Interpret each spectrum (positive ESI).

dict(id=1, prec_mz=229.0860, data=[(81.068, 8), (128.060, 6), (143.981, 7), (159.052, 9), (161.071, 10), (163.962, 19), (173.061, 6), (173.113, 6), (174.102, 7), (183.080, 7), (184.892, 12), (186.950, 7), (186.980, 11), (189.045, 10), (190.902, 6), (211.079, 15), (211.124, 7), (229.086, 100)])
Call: Tentative composition C14H13O3+. tR 13.2 min.

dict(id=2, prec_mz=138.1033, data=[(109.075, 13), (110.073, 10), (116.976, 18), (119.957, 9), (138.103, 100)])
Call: The ion is C7H12N3+. A better scan would help confirm this. tR 13.5 min.

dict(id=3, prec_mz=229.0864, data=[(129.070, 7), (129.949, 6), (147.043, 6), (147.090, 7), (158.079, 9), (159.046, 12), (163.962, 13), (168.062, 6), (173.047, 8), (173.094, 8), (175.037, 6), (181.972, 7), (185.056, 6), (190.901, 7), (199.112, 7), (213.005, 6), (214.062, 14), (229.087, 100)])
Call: Tentative composition C14H13O3+. tR 13.2 min.

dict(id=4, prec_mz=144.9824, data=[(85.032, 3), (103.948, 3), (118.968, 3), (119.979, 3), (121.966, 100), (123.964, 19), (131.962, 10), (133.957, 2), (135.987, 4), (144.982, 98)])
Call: Likely inorganic or metal-containing ion. (p = 0.80). tR 13.5 min.

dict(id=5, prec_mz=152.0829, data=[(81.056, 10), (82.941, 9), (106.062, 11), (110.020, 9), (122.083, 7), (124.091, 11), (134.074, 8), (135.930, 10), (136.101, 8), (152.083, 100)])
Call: Tentative composition C7H10N3O+. A better scan would help confirm this. tR 13.1 min.

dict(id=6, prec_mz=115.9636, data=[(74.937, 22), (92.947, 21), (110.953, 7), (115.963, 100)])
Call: Likely inorganic or metal-containing ion. (p = 0.80). tR 13.1 min.

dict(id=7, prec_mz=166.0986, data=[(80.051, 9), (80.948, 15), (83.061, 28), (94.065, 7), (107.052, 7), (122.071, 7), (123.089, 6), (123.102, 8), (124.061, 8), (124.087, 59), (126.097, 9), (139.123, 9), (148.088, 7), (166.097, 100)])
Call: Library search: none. Ranked ion formulas (unconfirmed): C8H12N3O+, score 0.55. The first would be C8H11N3O as [M+H]+. If C8H12N3O+: fragments: 148.088 C8H10N3+, 124.087 C6H10N3+, 122.071 C6H8N3+, 94.065 C6H8N+, 83.061 C4H7N2+, 80.051 C5H6N+. Neutral losses: H2O to 148.088. tR 13.5 min.

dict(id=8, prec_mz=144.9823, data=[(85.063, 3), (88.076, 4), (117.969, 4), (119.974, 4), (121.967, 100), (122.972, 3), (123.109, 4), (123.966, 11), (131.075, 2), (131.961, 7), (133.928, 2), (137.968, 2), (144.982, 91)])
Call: Likely inorganic or metal-containing ion. (p = 0.80). tR 13.4 min.

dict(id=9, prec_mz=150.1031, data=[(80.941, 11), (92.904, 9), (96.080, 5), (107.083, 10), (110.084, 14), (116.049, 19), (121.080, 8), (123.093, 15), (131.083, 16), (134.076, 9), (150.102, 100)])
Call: The ion is C8H12N3+. A better scan would help confirm this. tR 13.5 min.

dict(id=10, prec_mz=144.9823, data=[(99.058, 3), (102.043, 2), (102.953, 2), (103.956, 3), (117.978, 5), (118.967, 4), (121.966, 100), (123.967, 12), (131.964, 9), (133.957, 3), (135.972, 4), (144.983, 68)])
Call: Likely inorganic or metal-containing ion. (p = 0.80). tR 13.4 min.

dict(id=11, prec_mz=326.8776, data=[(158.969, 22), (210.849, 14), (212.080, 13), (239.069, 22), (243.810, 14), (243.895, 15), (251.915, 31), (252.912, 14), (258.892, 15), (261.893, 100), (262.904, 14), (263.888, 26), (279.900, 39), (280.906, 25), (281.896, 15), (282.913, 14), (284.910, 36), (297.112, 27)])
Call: Likely inorganic or metal-containing ion. A better scan would help confirm this. (p = 0.75). tR 13.3 min.

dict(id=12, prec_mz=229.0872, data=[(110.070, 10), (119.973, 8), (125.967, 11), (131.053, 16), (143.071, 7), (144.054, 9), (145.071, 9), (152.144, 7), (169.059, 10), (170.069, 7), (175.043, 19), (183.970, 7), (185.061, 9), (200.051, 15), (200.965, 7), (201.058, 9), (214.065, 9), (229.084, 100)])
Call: Tentative composition C14H13O3+. A better scan would help confirm this. tR 13.2 min.

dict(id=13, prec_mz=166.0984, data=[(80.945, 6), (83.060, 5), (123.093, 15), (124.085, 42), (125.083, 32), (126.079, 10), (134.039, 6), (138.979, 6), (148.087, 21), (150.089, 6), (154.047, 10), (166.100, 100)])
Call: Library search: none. No formula scored well. Neutral losses: H2O to 148.087, HNCO to 123.093. tR 13.5 min.

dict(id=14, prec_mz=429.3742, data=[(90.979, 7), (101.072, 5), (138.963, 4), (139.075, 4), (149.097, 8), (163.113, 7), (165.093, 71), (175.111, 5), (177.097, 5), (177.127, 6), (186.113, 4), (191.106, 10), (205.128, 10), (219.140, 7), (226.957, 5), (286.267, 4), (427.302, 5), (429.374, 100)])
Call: Tentative composition C29H49O2+. tR 13.4 min.

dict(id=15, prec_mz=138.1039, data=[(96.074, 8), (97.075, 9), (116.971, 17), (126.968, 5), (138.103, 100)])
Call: Tentative composition C7H12N3+. tR 13.4 min.

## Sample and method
Source: Citrus sinensis
MS platform: maXis 4G
Study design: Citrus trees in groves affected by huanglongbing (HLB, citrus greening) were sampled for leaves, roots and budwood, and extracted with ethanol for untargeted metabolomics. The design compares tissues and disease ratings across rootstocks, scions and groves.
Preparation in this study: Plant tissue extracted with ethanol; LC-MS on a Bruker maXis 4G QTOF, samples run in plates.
Run details: hlb disease rating: 2; strain: Parson Brown; health: Survivor; genotype: rootstock: Sour Orange; material: Leaf
Dataset: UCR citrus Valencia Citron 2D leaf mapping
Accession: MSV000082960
